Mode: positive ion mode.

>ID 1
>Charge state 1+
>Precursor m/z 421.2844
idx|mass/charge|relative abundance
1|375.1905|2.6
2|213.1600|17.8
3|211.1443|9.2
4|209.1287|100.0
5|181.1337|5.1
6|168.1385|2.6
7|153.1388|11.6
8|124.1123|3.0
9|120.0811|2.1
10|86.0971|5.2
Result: Small ions: 153.1388 C9H17N2+, 86.0971 C5H12N+. Candidate ion formulas, none certain: C27H37N2O2+ 0.26. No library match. Retention time: 3.4 min.

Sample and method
Sample origin: Alteromonas
Mass spectrometer: Q Exactive
Genotype: wild type
Medium: iron-supplemented medium
Method: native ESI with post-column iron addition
Extract: PPL SPE, acidified to pH 2
Project: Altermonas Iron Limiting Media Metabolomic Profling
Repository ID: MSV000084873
